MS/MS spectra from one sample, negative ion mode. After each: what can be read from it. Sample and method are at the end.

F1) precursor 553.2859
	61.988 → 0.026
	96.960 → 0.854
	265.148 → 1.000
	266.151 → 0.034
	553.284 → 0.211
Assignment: Candidate ion formulas, none certain: C30H41N4O4S-, score 0.42. Energy setting: 27.5.

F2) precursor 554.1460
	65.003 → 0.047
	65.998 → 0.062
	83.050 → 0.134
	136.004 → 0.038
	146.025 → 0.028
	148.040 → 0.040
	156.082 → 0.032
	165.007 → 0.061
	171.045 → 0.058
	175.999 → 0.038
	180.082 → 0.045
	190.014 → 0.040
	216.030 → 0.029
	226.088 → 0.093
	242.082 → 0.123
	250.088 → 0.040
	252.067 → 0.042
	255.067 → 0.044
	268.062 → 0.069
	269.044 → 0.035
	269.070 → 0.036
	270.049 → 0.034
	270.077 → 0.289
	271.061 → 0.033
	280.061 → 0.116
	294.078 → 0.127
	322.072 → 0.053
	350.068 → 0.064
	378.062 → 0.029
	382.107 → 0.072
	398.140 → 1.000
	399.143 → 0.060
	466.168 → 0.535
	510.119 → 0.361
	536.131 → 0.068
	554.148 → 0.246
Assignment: Ion formula probably C31H24NO9-. Energy setting: 27.5.
Fragment ions: m/z 65.003 C4HO-; m/z 65.998 C3NO-; m/z 83.050 C5H7O-; m/z 148.040 C8H6NO2-; m/z 171.045 C11H7O2-; m/z 180.082 C13H10N-; m/z 226.088 C14H12NO2-; m/z 242.082 C14H12NO3-; m/z 250.088 C16H12NO2-; m/z 252.067 C15H10NO3-; m/z 255.067 C15H11O4-; m/z 268.062 C15H10NO4-; m/z 270.077 C15H12NO4-; m/z 280.061 C16H10NO4-; m/z 294.078 C17H12NO4-; m/z 322.072 C18H12NO5-; m/z 350.068 C19H12NO6-; m/z 398.140 C25H20NO4- (loss of C6H4O5); m/z 466.168 C29H24NO5- (loss of C2O4); m/z 510.119 C29H20NO8- (loss of C2H4O); m/z 554.148 C31H24NO9- precursor

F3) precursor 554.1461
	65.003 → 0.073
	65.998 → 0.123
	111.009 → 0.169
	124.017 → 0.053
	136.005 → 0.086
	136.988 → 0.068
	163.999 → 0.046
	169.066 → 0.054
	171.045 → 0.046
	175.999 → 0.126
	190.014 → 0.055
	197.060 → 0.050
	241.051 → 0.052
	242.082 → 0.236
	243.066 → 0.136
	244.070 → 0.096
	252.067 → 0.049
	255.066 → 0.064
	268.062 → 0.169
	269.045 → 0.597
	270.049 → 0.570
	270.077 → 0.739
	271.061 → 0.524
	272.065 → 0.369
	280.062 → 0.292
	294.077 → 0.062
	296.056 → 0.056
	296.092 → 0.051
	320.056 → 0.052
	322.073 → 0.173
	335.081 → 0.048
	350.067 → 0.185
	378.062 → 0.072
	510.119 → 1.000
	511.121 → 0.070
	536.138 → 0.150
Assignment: Ion formula probably C31H24NO9-. Energy setting: 27.5.
Fragment ions: m/z 65.003 C4HO-; m/z 65.998 C3NO-; m/z 111.009 C5H3O3-; m/z 169.066 C12H9O-; m/z 171.045 C11H7O2-; m/z 197.060 C13H9O2-; m/z 241.051 C14H9O4-; m/z 242.082 C14H12NO3-; m/z 243.066 C14H11O4-; m/z 252.067 C15H10NO3-; m/z 255.066 C15H11O4-; m/z 268.062 C15H10NO4-; m/z 269.045 C15H9O5-; m/z 270.077 C15H12NO4-; m/z 271.061 C15H11O5-; m/z 280.062 C16H10NO4-; m/z 294.077 C17H12NO4-; m/z 296.056 C16H10NO5-; m/z 320.056 C18H10NO5-; m/z 322.073 C18H12NO5-; m/z 350.067 C19H12NO6-; m/z 378.062 C20H12NO7- (loss of C11H12O2); m/z 510.119 C29H20NO8- (loss of C2H4O)

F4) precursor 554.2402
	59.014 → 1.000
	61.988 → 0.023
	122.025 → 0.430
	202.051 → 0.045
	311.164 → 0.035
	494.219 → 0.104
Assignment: Losses from the precursor: C2H4O2 to 494.219. Candidate ion formulas, none certain: C30H36NO9-, score 0.84. The first would be C30H37NO9 as [M-H]-. Assuming C30H36NO9-: peaks explained: 494.219 C28H32NO7-, 202.051 C11H8NO3-, 122.025 C6H4NO2-, 59.014 C2H3O2-. Energy setting: 27.5.

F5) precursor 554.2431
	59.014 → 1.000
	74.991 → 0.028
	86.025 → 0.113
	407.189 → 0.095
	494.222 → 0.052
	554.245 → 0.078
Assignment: Candidate ion formulas, none certain: C27H40NO9S-, score 0.87. Assuming C27H40NO9S-: fragments: 494.222 C25H36NO7S-, 407.189 C22H31O5S-, 86.025 C3H4NO2-, 59.014 C2H3O2-. Energy setting: 27.5.

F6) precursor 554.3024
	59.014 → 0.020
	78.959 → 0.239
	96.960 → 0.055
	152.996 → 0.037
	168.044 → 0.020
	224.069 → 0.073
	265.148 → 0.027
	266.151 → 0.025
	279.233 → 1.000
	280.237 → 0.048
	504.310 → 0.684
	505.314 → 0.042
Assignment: Likely the lipid LPC 18:2 (C26H50NO7P, [M+Cl]-). Energy setting: 27.5.
Fragment ions: m/z 279.233 C18H31O2-

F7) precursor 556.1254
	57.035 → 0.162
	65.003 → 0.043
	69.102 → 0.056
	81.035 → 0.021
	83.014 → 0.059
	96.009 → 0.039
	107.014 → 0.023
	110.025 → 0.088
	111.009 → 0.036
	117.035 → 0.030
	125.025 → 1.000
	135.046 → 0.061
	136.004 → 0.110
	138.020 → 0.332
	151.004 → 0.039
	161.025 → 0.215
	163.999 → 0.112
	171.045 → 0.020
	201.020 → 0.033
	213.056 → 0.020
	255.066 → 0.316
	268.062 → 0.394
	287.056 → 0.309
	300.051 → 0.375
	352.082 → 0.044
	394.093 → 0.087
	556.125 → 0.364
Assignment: Candidate ion formulas, none certain: C30H22NO10-, score 0.84. The first would be C30H23NO10 as [M-H]-. Assuming C30H22NO10-: assigned ions: 394.093 C21H16NO7-, 300.051 C15H10NO6-, 287.056 C15H11O6-, 268.062 C15H10NO4-, 255.066 C15H11O4-, 161.025 C9H5O3-, 138.020 C6H4NO3-, 135.046 C8H7O2-, 125.025 C6H5O3-, 110.025 C5H4NO2-, 83.014 C4H3O2-, 65.003 C4HO-, 57.035 C3H5O-. Energy setting: 27.5.

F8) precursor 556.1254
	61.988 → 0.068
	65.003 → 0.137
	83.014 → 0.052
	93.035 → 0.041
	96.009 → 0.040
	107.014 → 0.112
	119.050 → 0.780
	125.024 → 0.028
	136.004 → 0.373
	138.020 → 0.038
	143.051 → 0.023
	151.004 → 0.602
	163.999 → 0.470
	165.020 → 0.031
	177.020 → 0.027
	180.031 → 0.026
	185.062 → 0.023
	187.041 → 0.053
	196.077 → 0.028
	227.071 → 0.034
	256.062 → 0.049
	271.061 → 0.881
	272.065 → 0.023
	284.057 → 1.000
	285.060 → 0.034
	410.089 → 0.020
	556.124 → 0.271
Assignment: Candidate ion formulas, none certain: C30H22NO10-, score 0.85. The first would be C30H23NO10 as [M-H]-. Assuming C30H22NO10-: fragments: 284.057 C15H10NO5-, 271.061 C15H11O5-, 256.062 C14H10NO4-, 187.041 C11H7O3-, 119.050 C8H7O-, 96.009 C4H2NO2-, 93.035 C6H5O-, 83.014 C4H3O2-, 65.003 C4HO-. Energy setting: 27.5.

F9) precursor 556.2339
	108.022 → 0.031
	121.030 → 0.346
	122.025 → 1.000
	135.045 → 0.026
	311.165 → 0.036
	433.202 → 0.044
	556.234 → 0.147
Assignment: Tentatively Scutebarbatine B, CC1=CCCC2C1(C)C(OC(=O)c1cccnc1)C(OC(=O)c1ccccc1)C(C)(O)C2(C)C=CC1=CC(=O)OC1 or a related isomer (C33H35NO7, [M-H]-). Likely class: Prenol lipids. Energy setting: 27.5.
Fragment ions: m/z 121.030 C7H5O2-; m/z 122.025 C6H4NO2-; m/z 433.202 C27H29O5- (loss of C6H5NO2); m/z 556.234 C33H34NO7- precursor
Ranked candidates for C33H35NO7 [M-H]-: Scutebarbatine Y, CC1=CCCC2C1(C)C(OC(=O)c1ccccc1)C(OC(=O)c1cccnc1)C(C)(O)C2(C)C=CC1=CC(=O)OC1, p=0.15; Scutebarbatine B, CC1=CCCC2C1(C)C(OC(=O)c1cccnc1)C(OC(=O)c1ccccc1)C(C)(O)C2(C)C=CC1=CC(=O)OC1, p=0.15; other, p=0.70

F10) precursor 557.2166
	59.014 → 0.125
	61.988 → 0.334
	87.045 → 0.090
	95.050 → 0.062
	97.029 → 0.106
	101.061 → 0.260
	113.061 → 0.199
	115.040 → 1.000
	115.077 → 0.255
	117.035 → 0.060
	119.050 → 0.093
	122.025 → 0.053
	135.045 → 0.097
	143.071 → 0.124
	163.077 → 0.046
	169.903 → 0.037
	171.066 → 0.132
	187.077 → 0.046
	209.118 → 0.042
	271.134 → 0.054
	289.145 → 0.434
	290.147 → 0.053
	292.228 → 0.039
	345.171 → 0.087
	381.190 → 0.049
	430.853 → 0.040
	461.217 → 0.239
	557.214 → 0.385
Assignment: Small ions: 171.066 C8H11O4-, 143.071 C7H11O3-, 115.077 C6H11O2-, 115.040 C5H7O3-, 113.061 C6H9O2-, 101.061 C5H9O2-, 97.029 C5H5O2-, 95.050 C6H7O-, 87.045 C4H7O2-, 59.014 C2H3O2-. Energy setting: 27.5.

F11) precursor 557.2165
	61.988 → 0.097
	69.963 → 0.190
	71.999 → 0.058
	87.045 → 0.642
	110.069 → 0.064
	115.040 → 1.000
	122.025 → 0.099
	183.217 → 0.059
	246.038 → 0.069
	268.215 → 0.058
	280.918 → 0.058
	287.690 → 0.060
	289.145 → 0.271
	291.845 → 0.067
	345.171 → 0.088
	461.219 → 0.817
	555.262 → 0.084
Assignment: Small ions: 115.040 C5H7O3-, 87.045 C4H7O2-. Energy setting: 27.5.

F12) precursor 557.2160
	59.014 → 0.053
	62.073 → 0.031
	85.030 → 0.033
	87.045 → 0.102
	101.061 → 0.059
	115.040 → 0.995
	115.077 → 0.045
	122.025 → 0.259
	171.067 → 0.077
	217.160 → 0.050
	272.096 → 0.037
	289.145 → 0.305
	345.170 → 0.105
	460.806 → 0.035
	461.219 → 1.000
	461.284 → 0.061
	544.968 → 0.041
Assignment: Small ions: 115.040 C5H7O3-, 101.061 C5H9O2-, 87.045 C4H7O2-, 59.014 C2H3O2-. Energy setting: 27.5.

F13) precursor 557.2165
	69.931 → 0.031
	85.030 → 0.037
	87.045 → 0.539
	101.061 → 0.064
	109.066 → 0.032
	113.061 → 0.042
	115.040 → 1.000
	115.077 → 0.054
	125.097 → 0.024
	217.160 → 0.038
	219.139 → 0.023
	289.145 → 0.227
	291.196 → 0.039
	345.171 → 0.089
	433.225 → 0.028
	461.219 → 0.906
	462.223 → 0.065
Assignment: Candidate ion formulas, none certain: C26H38O11P-, score 0.90. The first would be C26H39O11P as [M-H]-. Assuming C26H38O11P-: assigned ions: 461.219 C25H33O8-, 345.171 C20H25O5-, 289.145 C17H21O4-, 115.077 C6H11O2-, 115.040 C5H7O3-, 113.061 C6H9O2-, 101.061 C5H9O2-, 87.045 C4H7O2-. Energy setting: 27.5.

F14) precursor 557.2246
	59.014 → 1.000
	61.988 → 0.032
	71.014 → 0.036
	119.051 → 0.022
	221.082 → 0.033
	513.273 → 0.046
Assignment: Ion formula probably C26H37O13-. Energy setting: 27.5.
Fragment ions: m/z 59.014 C2H3O2-

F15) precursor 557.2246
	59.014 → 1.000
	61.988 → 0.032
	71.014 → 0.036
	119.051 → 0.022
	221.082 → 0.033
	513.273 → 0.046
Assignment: Ion formula probably C26H37O13-. Energy setting: 27.5.
Fragment ions: m/z 59.014 C2H3O2-

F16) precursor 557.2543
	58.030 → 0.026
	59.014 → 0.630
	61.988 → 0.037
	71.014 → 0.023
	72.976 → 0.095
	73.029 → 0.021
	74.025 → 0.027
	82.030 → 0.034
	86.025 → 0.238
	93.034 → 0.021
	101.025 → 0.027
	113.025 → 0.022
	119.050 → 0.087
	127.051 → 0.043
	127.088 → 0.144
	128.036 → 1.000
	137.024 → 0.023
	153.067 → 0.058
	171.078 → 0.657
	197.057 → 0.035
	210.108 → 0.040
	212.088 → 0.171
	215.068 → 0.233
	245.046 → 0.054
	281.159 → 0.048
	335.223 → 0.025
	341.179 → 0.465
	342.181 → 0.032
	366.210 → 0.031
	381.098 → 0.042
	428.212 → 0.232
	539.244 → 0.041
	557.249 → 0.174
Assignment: Losses from the precursor: C5H7NO3 to 428.212. Candidate ion formulas, none certain: C26H41N2O9S-, score 0.77. The first would be C26H42N2O9S as [M-H]-. Assuming C26H41N2O9S-: main product ions: 539.244 C26H39N2O8S-, 428.212 C21H34NO6S-, 381.098 C13H21N2O9S-, 341.179 C18H29O4S-, 281.159 C16H25O2S-, 215.068 C8H11N2O5-, 171.078 C7H11N2O3-, 153.067 C7H9N2O2-, 128.036 C5H6NO3-, 127.088 C6H11N2O-, 127.051 C5H7N2O2-, 119.050 C8H7O-, 86.025 C3H4NO2-, 72.976 C2HOS-, 59.014 C2H3O2-. Energy setting: 27.5.

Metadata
Species named by the depositors: Scutellaria barbata
Acquired on: Q Exactive
Title: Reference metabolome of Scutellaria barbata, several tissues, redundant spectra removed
